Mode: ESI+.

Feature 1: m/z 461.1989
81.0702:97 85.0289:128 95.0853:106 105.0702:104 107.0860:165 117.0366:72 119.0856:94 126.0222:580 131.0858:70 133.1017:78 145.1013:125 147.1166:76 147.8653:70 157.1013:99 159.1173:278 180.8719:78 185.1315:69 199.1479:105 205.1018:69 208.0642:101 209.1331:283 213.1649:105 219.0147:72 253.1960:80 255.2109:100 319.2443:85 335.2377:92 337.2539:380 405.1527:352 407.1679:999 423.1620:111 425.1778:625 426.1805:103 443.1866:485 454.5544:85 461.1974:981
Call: Losses from the precursor: 2 H2O to 425.1778, 3 H2O to 407.1679. Low-mass fragments fit 159.1173 C12H15+, 157.1013 C12H13+, 147.1166 C11H15+, 145.1013 C11H13+, 133.1017 C10H13+, 131.0858 C10H11+, 119.0856 C9H11+, 107.0860 C8H11+, 105.0702 C8H9+, 95.0853 C7H11+, 85.0289 C4H5O2+, 81.0702 C6H9+. No confident formula. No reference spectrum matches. RT 4.8 min.

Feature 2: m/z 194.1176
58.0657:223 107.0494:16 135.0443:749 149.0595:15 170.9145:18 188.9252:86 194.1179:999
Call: Tentatively (4-carboxyphenyl)methyl-trimethylazanium, C[N+](C)(C)Cc1ccc(C(=O)O)cc1 (C11H16NO2, [M]+). (p = 0.57). RT 4.8 min.
Structure candidates for C11H16NO2 [M]+, most likely first: (4-carboxyphenyl)methyl-trimethylazanium, C[N+](C)(C)Cc1ccc(C(=O)O)cc1: 0.57 | (3-carboxyphenyl)methyl-trimethylazanium, C[N+](C)(C)Cc1cccc(C(=O)O)c1: 0.06 | not listed: 0.37
Assigned peaks: 194.1179 C11H16NO2+ (precursor) | 135.0443 C8H7O2+ (loss of C3H9N) | 58.0657 C3H8N+ (loss of C8H8O2)

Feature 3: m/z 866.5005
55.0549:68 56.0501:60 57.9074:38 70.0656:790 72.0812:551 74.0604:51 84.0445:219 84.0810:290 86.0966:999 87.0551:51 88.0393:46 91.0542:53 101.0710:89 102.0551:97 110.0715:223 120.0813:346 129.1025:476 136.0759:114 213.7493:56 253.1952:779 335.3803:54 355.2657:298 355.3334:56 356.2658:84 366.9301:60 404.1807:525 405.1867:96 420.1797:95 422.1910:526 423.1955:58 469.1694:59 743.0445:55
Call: Low-mass fragments fit 136.0759 C8H10NO+, 120.0813 C8H10N+, 110.0715 C5H8N3+, 102.0551 C4H8NO2+, 101.0710 C4H9N2O+, 91.0542 C7H7+, 87.0551 C3H7N2O+, 86.0966 C5H12N+, 84.0810 C5H10N+, 84.0445 C4H6NO+, 74.0604 C3H8NO+, 72.0812 C4H10N+, 70.0656 C4H8N+, 56.0501 C3H6N+, 55.0549 C4H7+. Often a marker: 120.0813 (phenylalanine immonium), 110.0715 (histidine immonium), 86.0966 (leucine or isoleucine immonium); isomers are possible. No confident formula. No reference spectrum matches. RT 5.0 min.

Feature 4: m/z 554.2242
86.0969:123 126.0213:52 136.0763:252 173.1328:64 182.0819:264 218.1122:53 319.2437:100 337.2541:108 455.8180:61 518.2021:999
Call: Losses from the precursor: 2 H2O to 518.2021. Low-mass fragments fit 173.1328 C13H17+, 136.0763 C8H10NO+, 86.0969 C5H12N+. Often a marker: 136.0763 (tyrosine immonium); isomers are possible. No confident formula. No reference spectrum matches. RT 4.8 min.

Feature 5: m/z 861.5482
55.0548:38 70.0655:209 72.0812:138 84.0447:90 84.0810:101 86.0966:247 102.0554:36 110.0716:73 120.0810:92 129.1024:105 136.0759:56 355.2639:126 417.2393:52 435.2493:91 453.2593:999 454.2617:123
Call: Low-mass fragments fit 136.0759 C8H10NO+, 120.0810 C8H10N+, 110.0716 C5H8N3+, 86.0966 C5H12N+, 84.0810 C5H10N+, 84.0447 C4H6NO+, 72.0812 C4H10N+, 70.0655 C4H8N+. Often a marker: 86.0966 (leucine or isoleucine immonium), 70.0655 (proline immonium); isomers are possible. No confident formula. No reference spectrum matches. RT 5.0 min.

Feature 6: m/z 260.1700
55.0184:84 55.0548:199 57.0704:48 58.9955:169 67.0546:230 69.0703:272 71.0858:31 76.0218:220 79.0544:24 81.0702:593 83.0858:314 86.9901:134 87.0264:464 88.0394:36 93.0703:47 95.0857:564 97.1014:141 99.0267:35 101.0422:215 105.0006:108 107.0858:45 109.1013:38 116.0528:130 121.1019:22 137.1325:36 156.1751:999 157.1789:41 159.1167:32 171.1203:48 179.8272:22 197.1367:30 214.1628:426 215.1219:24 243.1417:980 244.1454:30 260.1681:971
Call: Low-mass fragments fit 156.1751 C10H22N+, 97.1014 C7H13+, 83.0858 C6H11+, 81.0702 C6H9+, 69.0703 C5H9+, 67.0546 C5H7+, 55.0548 C4H7+, 55.0184 C3H3O+. No confident formula. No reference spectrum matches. RT 4.8 min.

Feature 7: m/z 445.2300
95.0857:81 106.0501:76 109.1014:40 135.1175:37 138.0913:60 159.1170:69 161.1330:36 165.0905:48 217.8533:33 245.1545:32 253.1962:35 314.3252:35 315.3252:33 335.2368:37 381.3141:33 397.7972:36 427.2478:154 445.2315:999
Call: Low-mass fragments fit 161.1330 C12H17+, 159.1170 C12H15+, 138.0913 C8H12NO+, 135.1175 C10H15+, 109.1014 C8H13+, 106.0501 C3H8NO3+, 95.0857 C7H11+. No confident formula. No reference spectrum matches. RT 4.8 min.

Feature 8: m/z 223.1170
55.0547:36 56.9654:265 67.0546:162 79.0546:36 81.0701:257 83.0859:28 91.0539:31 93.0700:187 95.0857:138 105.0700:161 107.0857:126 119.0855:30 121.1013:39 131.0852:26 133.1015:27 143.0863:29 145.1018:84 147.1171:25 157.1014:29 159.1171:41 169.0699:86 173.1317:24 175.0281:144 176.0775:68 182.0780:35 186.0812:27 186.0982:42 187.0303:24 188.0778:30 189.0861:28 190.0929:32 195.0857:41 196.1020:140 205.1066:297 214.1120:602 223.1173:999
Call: Losses from the precursor: H2O to 205.1066. Low-mass fragments fit 159.1171 C12H15+, 145.1018 C11H13+, 121.1013 C9H13+, 119.0855 C9H11+, 107.0857 C8H11+, 105.0700 C8H9+, 95.0857 C7H11+, 93.0700 C7H9+, 81.0701 C6H9+, 79.0546 C6H7+, 67.0546 C5H7+, 55.0547 C4H7+. No confident formula. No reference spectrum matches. RT 4.8 min.

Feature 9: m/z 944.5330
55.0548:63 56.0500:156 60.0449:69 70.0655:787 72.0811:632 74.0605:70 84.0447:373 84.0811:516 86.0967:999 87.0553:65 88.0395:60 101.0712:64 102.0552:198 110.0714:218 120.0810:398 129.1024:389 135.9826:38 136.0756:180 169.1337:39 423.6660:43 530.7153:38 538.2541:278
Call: Low-mass fragments fit 136.0756 C8H10NO+, 120.0810 C8H10N+, 110.0714 C5H8N3+, 102.0552 C4H8NO2+, 101.0712 C4H9N2O+, 88.0395 C3H6NO2+, 87.0553 C3H7N2O+, 86.0967 C5H12N+, 84.0811 C5H10N+, 84.0447 C4H6NO+, 74.0605 C3H8NO+, 72.0811 C4H10N+, 70.0655 C4H8N+, 60.0449 C2H6NO+, 56.0500 C3H6N+, 55.0548 C4H7+. Often a marker: 136.0756 (tyrosine immonium), 120.0810 (phenylalanine immonium), 110.0714 (histidine immonium); isomers are possible. No confident formula. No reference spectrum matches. RT 4.8 min.

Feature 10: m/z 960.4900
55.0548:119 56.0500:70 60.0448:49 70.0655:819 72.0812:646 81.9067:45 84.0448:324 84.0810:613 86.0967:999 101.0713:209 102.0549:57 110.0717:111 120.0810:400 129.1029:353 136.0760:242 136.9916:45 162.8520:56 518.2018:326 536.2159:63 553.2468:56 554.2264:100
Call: Low-mass fragments fit 136.0760 C8H10NO+, 120.0810 C8H10N+, 102.0549 C4H8NO2+, 101.0713 C4H9N2O+, 86.0967 C5H12N+, 84.0810 C5H10N+, 84.0448 C4H6NO+, 72.0812 C4H10N+, 70.0655 C4H8N+, 56.0500 C3H6N+, 55.0548 C4H7+. Often a marker: 136.0760 (tyrosine immonium), 120.0810 (phenylalanine immonium), 86.0967 (leucine or isoleucine immonium); isomers are possible. No confident formula. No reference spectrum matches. RT 4.8 min.

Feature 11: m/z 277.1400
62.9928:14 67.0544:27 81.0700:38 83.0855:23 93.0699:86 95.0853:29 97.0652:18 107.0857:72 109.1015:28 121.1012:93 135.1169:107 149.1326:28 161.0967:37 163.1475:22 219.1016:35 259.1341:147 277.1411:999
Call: Likely formula C14H22O4 ([M+Na]+, ion C14H22NaO4+). A better scan would help confirm this. (p = 0.78). RT 4.8 min.
Assigned peaks: 277.1411 C14H22NaO4+ (precursor) | 163.1475 C12H19+ (loss of C2H3NaO4) | 161.0967 C11H13O+ (loss of C3H9NaO3) | 149.1326 C11H17+ (loss of C3H5NaO4) | 135.1169 C10H15+ (loss of C4H7NaO4) | 121.1012 C9H13+ (loss of C5H9NaO4) | 109.1015 C8H13+ (loss of C6H9NaO4) | 107.0857 C8H11+ (loss of C6H11NaO4) | 97.0652 C6H9O+ (loss of C8H13NaO3) | 95.0853 C7H11+ (loss of C7H11NaO4) | 93.0699 C7H9+ (loss of C7H13NaO4) | 83.0855 C6H11+ (loss of C8H11NaO4) | 81.0700 C6H9+ (loss of C8H13NaO4) | 67.0544 C5H7+

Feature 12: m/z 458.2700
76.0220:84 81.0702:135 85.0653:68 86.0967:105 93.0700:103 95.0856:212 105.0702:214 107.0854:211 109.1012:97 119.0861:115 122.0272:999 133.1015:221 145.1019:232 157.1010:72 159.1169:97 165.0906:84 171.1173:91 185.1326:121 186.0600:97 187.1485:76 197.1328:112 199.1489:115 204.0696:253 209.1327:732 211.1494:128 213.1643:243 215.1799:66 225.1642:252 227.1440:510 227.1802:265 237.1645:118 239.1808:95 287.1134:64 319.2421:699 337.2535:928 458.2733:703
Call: Best ion formula, uncertain: C27H40NO3S+. (p = 0.54). RT 4.8 min.
Assigned peaks: 458.2733 C27H40NO3S+ (precursor) | 337.2535 C24H33O+ (loss of C3H7NO2S) | 319.2421 C24H31+ (loss of C3H9NO3S) | 239.1808 C18H23+ | 237.1645 C18H21+ | 227.1802 C17H23+ | 227.1440 C16H19O+ | 225.1642 C17H21+ | 215.1799 C16H23+ | 213.1643 C16H21+ | 211.1494 C16H19+ | 209.1327 C16H17+ | 204.0696 C8H14NO3S+ | 199.1489 C15H19+ | 197.1328 C15H17+ | 187.1485 C14H19+ | 185.1326 C14H17+ | 171.1173 C13H15+ | 165.0906 C10H13O2+ | 159.1169 C12H15+ | 157.1010 C12H13+ | 145.1019 C11H13+ | 133.1015 C10H13+ | 122.0272 C3H8NO2S+ | 119.0861 C9H11+ | 109.1012 C8H13+ | 107.0854 C8H11+ | 105.0702 C8H9+ | 95.0856 C7H11+ | 93.0700 C7H9+ | 86.0967 C5H12N+ | 85.0653 C5H9O+ | 81.0702 C6H9+ | 76.0220 C2H6NS+

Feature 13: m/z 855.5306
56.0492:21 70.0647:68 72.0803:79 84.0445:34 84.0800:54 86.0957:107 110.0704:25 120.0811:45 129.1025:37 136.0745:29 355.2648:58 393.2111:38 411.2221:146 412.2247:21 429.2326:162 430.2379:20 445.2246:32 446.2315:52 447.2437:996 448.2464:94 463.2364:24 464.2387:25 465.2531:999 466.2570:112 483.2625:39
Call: Low-mass fragments fit 72.0803 C4H10N+, 70.0647 C4H8N+. No confident formula. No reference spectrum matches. RT 4.9 min.

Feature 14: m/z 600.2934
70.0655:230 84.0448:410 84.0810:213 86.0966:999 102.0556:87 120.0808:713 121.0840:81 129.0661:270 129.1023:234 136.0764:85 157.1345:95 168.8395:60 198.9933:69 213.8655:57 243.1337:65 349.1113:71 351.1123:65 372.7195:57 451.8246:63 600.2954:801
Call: Low-mass fragments fit 136.0764 C8H10NO+, 129.0661 C5H9N2O2+, 120.0808 C8H10N+, 102.0556 C4H8NO2+, 86.0966 C5H12N+, 84.0810 C5H10N+, 84.0448 C4H6NO+, 70.0655 C4H8N+. Often a marker: 120.0808 (phenylalanine immonium), 86.0966 (leucine or isoleucine immonium), 84.0810 (lysine or pipecolate immonium); isomers are possible. No confident formula. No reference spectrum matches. RT 4.7 min.

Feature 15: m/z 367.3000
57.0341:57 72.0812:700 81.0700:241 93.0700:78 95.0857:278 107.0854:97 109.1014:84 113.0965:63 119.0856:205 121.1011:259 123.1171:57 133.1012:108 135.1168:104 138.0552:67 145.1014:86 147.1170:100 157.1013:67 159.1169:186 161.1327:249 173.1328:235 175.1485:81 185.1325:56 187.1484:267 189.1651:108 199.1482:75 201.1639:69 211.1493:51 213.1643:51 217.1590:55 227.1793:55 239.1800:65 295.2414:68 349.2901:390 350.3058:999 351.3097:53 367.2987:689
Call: The ion is C26H39O+. Class: Steroids and steroid derivatives. A better scan would help confirm this. (p = 0.94). RT 4.8 min.
Structure candidates for C26H42O3 [M+H-2H2O]+, most likely first: CCC(=O)CCC(C)C1CCC2C3C(O)C=C4CC(O)CCC4(C)C3CCC12C (in silico): 0.09 | CC12CCC(O)CC1=CCC1C2CCC2(C)C(CCCC3(O)CCOC3)CCC12: 0.04 | not listed: 0.87
Assigned peaks: 367.2987 C26H39O+ (precursor) | 349.2901 C26H37+ (loss of H2O) | 295.2414 C22H31+ (loss of C4H8O) | 239.1800 C18H23+ (loss of C8H16O) | 227.1793 C17H23+ (loss of C9H16O) | 217.1590 C15H21O+ (loss of C11H18) | 213.1643 C16H21+ (loss of C10H18O) | 211.1493 C16H19+ (loss of C10H20O) | 201.1639 C15H21+ (loss of C11H18O) | 199.1482 C15H19+ (loss of C11H20O) | 187.1484 C14H19+ (loss of C12H20O) | 185.1325 C14H17+ (loss of C12H22O) | 175.1485 C13H19+ (loss of C13H20O) | 173.1328 C13H17+ (loss of C13H22O) | 161.1327 C12H17+ | 159.1169 C12H15+ | 157.1013 C12H13+ | 147.1170 C11H15+ | 145.1014 C11H13+ | 135.1168 C10H15+ | 133.1012 C10H13+ | 123.1171 C9H15+ | 121.1011 C9H13+ | 119.0856 C9H11+ | 113.0965 C7H13O+ | 109.1014 C8H13+ | 107.0854 C8H11+ | 95.0857 C7H11+ | 93.0700 C7H9+ | 81.0700 C6H9+ | 57.0341 C3H5O+

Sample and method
Organism: Mus musculus
Mass spectrometer: Q Exactive
Material: jejunum
Extract: methanol-water (1:1)
Method: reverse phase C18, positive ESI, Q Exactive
Project: ABX 3D Mouse Plates 1-16
Tags: 3DMouse
Repository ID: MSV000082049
